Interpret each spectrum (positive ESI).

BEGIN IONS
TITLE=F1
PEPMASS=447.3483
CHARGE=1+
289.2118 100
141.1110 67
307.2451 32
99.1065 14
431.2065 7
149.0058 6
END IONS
Ion formula probably C28H47O4+. Much of the strong signal is not assigned to this ion. RT = 51.5 min

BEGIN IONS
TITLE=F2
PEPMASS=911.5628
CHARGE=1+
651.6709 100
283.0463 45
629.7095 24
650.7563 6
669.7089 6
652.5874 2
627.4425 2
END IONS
The ion is C49H84O13P+. This scan alone may not settle the call. Much of the strong signal is not assigned to this ion. RT = 51.6 min

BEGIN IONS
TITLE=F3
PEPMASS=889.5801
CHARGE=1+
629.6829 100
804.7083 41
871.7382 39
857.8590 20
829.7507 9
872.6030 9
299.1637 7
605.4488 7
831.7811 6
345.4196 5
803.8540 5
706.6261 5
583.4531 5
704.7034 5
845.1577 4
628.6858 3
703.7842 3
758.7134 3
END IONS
Ion formula probably C47H86O13P+. This scan alone may not settle the call. Much of the strong signal is not assigned to this ion. RT = 51.7 min

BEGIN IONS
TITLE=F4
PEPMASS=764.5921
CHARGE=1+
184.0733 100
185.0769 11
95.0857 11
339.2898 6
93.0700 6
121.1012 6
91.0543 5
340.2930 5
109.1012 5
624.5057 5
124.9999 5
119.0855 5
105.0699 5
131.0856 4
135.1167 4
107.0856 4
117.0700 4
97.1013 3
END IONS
Small ions: 121.1012 C9H13+, 109.1012 C8H13+, 95.0857 C7H11+, 93.0700 C7H9+, 91.0543 C7H7+. No formula scored well. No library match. RT = 51.7 min

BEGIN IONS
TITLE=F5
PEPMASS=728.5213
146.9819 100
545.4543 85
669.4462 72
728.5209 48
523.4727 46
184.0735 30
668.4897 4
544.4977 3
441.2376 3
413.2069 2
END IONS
Ion C38H76NNaO8P+, likely [M+Na]+ of C38H76NO8P; structure open. Likely class: Glycerophospholipids. (p = 0.90). RT = 51.8 min.
Peak assignments: m/z 146.9819 C2H5NaO4P+; m/z 669.4462 C35H67NaO8P+ loss of C3H9N; m/z 728.5209 C38H76NNaO8P+ (precursor)

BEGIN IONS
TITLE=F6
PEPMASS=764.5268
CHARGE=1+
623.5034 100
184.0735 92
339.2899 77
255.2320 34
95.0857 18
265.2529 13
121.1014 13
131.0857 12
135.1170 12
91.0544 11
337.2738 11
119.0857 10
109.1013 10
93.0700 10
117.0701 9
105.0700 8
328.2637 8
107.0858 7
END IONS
Ion formula probably C43H75NO8P+. This scan alone may not settle the call. (p = 0.78). RT = 51.9 min.
Peak assignments: m/z 91.0544 C7H7+; m/z 93.0700 C7H9+; m/z 95.0857 C7H11+; m/z 105.0700 C8H9+; m/z 107.0858 C8H11+; m/z 109.1013 C8H13+; m/z 117.0701 C9H9+; m/z 119.0857 C9H11+; m/z 121.1014 C9H13+; m/z 131.0857 C10H11+; m/z 135.1170 C10H15+; m/z 184.0735 C5H15NO4P+; m/z 255.2320 C16H31O2+; m/z 265.2529 C18H33O+; m/z 328.2637 C22H34NO+; m/z 337.2738 C21H37O3+; m/z 339.2899 C21H39O3+; m/z 623.5034 C41H67O4+

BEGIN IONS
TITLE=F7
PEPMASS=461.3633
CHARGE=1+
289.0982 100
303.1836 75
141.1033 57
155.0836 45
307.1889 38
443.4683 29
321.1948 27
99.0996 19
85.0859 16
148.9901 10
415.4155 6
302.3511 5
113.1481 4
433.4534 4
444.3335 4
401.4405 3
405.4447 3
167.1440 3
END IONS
The ion is C29H49O4+. This scan alone may not settle the call. Much of the strong signal is not assigned to this ion. RT = 52.1 min

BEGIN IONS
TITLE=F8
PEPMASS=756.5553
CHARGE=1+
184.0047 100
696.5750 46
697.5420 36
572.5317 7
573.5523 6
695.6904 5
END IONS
Ion formula probably C42H79NO8P+. This scan alone may not settle the call. RT = 52.2 min

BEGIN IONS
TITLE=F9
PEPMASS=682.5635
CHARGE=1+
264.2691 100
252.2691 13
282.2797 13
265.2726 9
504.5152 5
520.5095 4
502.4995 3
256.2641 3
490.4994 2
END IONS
Tentatively the lipid HexCer 34:1;O2 (C40H77NO8, [M+H-H2O]+). (p = 0.50). RT = 52.3 min.
Peak assignments: m/z 252.2691 C17H34N+; m/z 264.2691 C18H34N+; m/z 282.2797 C18H36NO+; m/z 504.5152 C34H66NO+; m/z 520.5095 C34H66NO2+

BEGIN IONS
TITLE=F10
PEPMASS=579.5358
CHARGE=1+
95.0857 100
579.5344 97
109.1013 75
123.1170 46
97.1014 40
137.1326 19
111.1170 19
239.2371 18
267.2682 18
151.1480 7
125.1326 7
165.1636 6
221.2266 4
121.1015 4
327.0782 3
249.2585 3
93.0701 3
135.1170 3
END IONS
Ion formula probably C37H71O4+. RT = 52.4 min.
Peak assignments: m/z 95.0857 C7H11+; m/z 97.1014 C7H13+; m/z 109.1013 C8H13+; m/z 111.1170 C8H15+; m/z 123.1170 C9H15+; m/z 125.1326 C9H17+; m/z 137.1326 C10H17+; m/z 151.1480 C11H19+; m/z 165.1636 C12H21+; m/z 221.2266 C16H29+; m/z 239.2371 C16H31O+; m/z 267.2682 C18H35O+; m/z 579.5344 C37H71O4+ (precursor)

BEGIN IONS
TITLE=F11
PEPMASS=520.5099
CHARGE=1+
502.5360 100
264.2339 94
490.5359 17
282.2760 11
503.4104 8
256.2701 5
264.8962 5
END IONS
The ion is C34H66NO2+. This scan alone may not settle the call. Much of the strong signal is not assigned to this ion. RT = 52.5 min

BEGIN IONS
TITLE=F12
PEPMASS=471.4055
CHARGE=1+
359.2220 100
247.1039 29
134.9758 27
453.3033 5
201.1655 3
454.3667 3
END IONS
Ion formula probably C28H55O5+. This scan alone may not settle the call. Much of the strong signal is not assigned to this ion. RT = 52.7 min

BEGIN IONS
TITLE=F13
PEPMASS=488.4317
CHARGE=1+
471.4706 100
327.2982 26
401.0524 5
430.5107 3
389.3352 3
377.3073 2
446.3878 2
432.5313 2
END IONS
Ion formula probably C28H58NO5+. This scan alone may not settle the call. Much of the strong signal is not assigned to this ion. RT = 52.8 min

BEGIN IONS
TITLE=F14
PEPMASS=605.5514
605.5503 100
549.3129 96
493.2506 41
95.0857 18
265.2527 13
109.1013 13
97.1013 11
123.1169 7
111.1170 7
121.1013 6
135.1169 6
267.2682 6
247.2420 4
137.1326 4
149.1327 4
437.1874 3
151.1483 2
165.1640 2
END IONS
Ion formula probably C39H73O4+. RT = 52.9 min

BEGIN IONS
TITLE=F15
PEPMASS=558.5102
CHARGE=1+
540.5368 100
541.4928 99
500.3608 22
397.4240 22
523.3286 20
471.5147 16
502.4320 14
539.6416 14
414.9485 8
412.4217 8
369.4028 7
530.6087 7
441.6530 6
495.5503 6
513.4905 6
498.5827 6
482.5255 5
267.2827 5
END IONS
Ion formula probably C33H68NO5+. This scan alone may not settle the call. RT = 53.0 min

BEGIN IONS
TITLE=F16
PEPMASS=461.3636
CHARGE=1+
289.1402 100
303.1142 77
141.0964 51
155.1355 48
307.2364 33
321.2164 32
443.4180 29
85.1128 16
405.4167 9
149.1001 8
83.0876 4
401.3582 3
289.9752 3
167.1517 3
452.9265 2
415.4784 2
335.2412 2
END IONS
The ion is C29H49O4+. This scan alone may not settle the call. Much of the strong signal is not assigned to this ion. RT = 53.3 min

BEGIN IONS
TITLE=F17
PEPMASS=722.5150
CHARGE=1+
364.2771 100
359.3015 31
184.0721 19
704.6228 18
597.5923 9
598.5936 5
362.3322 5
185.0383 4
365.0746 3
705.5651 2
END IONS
Ion formula probably C41H73NO7P+. Likely class: Glycerophospholipids. This scan alone may not settle the call. (p = 0.86). RT = 53.3 min.
Peak assignments: m/z 184.0721 C5H15NO4P+

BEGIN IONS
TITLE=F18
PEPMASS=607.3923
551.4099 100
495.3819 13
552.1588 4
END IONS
Ion formula probably C38H56O4P+. This scan alone may not settle the call. RT = 53.8 min

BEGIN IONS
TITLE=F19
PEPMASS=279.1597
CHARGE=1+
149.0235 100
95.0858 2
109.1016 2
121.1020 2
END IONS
Tentatively Dibutyl phthalate, CCCCOC(=O)c1ccccc1C(=O)OCCCC or a related isomer (C16H22O4, [M+H]+). Likely class: Benzene and substituted derivatives. (p = 0.51). RT = 54.4 min.
Ranked candidates for C16H22O4 [M+H]+: Dibutyl phthalate, CCCCOC(=O)c1ccccc1C(=O)OCCCC (0.51); Diisobutyl phthalate, CC(C)COC(=O)c1ccccc1C(=O)OCC(C)C (0.07); MEHP, CCCCC(CC)COC(=O)c1ccccc1C(=O)O (0.05); something else (0.37)
Peak assignments: m/z 149.0235 C8H5O3+

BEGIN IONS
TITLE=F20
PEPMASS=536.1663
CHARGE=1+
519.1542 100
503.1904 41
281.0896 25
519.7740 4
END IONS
Likely siloxane background ion. This scan alone may not settle the call. (p = 0.93). RT = 54.8 min

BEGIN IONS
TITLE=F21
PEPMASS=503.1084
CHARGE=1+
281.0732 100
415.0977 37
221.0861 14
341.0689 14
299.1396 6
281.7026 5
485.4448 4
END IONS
Likely siloxane background ion. This scan alone may not settle the call. (p = 0.93). RT = 54.8 min

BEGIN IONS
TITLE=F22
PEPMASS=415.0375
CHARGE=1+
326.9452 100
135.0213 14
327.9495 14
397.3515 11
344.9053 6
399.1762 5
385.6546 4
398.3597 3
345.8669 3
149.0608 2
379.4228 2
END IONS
Likely inorganic or metal-containing ion. This scan alone may not settle the call. (p = 0.78). RT = 54.9 min

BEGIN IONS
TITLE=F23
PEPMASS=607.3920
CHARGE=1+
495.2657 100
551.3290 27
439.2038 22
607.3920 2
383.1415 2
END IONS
Ion C38H56O4P+, likely [M+H]+ of C38H55O4P; structure open. Likely class: Organic phosphoric acids and derivatives. (p = 0.88). RT = 54.9 min.
Ranked candidates for C38H55O4P [M+H]+: CC(C)(C)c1ccc(OP(=O)(Oc2ccc(C(C)(C)C)cc2C(C)(C)C)Oc2ccc(C(C)(C)C)cc2C(C)(C)C)cc1 (in silico) (0.16); (2-tert-butylphenyl) bis(2,4-ditert-butylphenyl) phosphate, CC(C)(C)c1ccc(OP(=O)(Oc2ccccc2C(C)(C)C)Oc2ccc(C(C)(C)C)cc2C(C)(C)C)c(C(C)(C)C)c1 (0.04); something else (0.80)
Peak assignments: m/z 439.2038 C26H32O4P+; m/z 495.2657 C30H40O4P+; m/z 551.3290 C34H48O4P+ loss of C4H8; m/z 607.3920 C38H56O4P+ (precursor)

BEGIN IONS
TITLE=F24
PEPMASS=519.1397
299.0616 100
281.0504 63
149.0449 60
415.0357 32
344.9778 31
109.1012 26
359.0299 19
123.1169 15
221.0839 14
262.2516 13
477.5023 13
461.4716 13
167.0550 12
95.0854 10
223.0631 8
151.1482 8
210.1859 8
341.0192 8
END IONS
Small ions: 151.1482 C11H19+, 123.1169 C9H15+, 109.1012 C8H13+, 95.0854 C7H11+. No formula scored well. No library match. RT = 54.9 min

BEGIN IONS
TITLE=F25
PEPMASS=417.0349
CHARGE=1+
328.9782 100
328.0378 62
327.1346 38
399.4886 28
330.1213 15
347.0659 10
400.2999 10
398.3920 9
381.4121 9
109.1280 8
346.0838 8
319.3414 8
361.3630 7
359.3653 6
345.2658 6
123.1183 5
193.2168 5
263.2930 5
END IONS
Likely inorganic or metal-containing ion. This scan alone may not settle the call. (p = 0.78). RT = 55.1 min

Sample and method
Organism: Homo sapiens
Mass spectrometer: LTQ Orbitrap Velos
Preparation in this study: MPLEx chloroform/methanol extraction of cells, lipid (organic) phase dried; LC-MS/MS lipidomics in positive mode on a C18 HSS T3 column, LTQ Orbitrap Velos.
Material: primary lung fibroblasts
Treatment: mock infection (control)
Time: 0 h
Method: lipidomics LC-MS/MS, HSST3 column, positive mode
Title: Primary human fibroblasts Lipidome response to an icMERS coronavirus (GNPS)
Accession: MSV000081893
